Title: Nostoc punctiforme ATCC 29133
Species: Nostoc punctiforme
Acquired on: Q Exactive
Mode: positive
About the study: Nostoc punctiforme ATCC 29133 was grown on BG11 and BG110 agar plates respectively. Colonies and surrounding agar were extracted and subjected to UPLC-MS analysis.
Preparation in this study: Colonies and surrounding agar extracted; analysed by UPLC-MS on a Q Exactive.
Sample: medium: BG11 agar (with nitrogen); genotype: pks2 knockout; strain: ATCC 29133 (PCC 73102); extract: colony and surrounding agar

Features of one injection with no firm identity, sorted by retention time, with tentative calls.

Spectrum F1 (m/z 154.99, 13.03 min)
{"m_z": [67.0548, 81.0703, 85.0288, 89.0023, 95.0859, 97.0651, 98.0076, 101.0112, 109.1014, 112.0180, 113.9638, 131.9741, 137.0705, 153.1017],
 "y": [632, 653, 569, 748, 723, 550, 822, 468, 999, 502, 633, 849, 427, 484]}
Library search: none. Formula: undetermined.

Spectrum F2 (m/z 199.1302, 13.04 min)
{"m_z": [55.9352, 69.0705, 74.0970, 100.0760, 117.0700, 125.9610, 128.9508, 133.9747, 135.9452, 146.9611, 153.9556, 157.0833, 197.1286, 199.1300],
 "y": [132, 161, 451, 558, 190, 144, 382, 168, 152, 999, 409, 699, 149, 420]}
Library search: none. Formula: undetermined.

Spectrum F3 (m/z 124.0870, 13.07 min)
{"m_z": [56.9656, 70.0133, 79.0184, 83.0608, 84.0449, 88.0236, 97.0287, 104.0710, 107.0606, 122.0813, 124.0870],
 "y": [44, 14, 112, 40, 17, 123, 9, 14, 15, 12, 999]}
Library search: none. Formula: undetermined. By mass alone: 107.0606 C6H7N2+, 83.0608 C4H7N2+.

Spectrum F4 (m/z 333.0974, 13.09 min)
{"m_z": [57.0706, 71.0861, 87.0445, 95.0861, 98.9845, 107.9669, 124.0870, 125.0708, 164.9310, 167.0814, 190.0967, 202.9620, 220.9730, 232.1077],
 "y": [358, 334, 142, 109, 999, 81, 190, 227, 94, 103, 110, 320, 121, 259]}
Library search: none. Formula: undetermined. By mass alone: 125.0708 C6H9N2O+, 124.0870 C6H10N3+, 95.0861 C7H11+, 87.0445 C4H7O2+, 71.0861 C5H11+.

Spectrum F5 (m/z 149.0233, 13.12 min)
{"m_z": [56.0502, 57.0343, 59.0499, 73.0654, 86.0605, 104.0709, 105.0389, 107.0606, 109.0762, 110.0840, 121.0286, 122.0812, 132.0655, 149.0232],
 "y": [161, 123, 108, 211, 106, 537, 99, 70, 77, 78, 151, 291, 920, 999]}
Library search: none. Formula: undetermined. By mass alone: 86.0605 C4H8NO+.

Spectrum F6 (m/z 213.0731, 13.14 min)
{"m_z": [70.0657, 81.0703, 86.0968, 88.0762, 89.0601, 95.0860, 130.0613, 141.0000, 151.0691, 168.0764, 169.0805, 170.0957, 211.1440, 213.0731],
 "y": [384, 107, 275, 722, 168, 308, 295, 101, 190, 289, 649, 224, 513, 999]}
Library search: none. Formula: undetermined. By mass alone: 89.0601 C4H9O2+, 81.0703 C6H9+.

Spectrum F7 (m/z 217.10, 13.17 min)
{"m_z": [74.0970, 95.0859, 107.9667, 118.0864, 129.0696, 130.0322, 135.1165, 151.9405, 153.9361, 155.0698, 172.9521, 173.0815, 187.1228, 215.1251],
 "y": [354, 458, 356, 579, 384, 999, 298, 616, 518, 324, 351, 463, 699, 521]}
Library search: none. Formula: undetermined. By mass alone: 118.0864 C5H12NO2+, 95.0859 C7H11+, 74.0970 C4H12N+.

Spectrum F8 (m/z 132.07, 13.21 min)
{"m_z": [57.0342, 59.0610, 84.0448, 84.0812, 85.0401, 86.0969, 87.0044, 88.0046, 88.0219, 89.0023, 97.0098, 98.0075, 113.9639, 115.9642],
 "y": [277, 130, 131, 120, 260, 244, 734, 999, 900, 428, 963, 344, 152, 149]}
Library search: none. Formula: undetermined. By mass alone: 86.0969 C5H12N+, 84.0812 C5H10N+.

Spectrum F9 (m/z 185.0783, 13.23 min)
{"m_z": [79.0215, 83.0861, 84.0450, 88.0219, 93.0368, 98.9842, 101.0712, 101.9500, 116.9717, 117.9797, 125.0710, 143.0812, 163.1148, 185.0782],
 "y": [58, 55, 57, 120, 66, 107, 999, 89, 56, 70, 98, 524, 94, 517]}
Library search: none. Formula: undetermined. By mass alone: 125.0710 C6H9N2O+, 83.0861 C6H11+.

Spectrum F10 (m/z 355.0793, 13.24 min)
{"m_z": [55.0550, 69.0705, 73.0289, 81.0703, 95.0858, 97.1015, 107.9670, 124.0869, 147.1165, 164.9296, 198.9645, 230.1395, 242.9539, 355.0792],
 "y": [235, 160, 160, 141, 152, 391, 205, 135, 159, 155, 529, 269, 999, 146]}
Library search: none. Formula: undetermined. By mass alone: 124.0869 C6H10N3+, 97.1015 C7H13+, 95.0858 C7H11+, 81.0703 C6H9+, 73.0289 C3H5O2+, 69.0705 C5H9+.

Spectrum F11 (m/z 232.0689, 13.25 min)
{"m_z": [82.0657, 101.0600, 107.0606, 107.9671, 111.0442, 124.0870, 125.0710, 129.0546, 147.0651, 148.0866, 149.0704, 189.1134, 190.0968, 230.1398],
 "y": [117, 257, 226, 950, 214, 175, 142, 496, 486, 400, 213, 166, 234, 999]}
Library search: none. Formula: undetermined. By mass alone: 129.0546 C6H9O3+, 125.0710 C6H9N2O+, 124.0870 C6H10N3+, 111.0442 C6H7O2+, 107.0606 C6H7N2+, 101.0600 C5H9O2+, 82.0657 C5H8N+.

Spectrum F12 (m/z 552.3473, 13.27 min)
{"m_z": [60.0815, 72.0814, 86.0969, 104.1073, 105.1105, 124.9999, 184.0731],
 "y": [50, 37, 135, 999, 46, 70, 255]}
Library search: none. Formula: undetermined. By mass alone: 104.1073 C5H14NO+, 86.0969 C5H12N+, 60.0815 C3H10N+.

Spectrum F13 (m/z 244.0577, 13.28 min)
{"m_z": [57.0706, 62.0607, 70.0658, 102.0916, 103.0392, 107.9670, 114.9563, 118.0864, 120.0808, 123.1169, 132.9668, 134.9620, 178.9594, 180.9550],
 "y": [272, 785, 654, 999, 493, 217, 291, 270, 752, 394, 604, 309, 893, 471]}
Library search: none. Formula: undetermined. By mass alone: 120.0808 C8H10N+, 118.0864 C5H12NO2+, 103.0392 C4H7O3+, 102.0916 C5H12NO+, 70.0658 C4H8N+, 62.0607 C2H8NO+, 57.0706 C4H9+.

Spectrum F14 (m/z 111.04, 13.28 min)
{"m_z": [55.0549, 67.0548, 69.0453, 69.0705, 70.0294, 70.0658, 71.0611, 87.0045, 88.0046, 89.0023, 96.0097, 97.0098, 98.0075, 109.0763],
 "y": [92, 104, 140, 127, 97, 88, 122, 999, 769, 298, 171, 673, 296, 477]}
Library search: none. Formula: undetermined.

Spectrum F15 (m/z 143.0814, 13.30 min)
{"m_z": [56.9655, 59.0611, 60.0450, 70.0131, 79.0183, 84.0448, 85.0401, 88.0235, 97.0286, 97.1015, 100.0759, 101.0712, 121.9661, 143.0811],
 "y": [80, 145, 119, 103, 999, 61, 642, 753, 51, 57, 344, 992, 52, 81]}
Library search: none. Formula: undetermined. By mass alone: 101.0712 C4H9N2O+, 100.0759 C5H10NO+, 97.0286 C5H5O2+, 85.0401 C3H5N2O+, 84.0448 C4H6NO+, 60.0450 C2H6NO+, 59.0611 C2H7N2+.
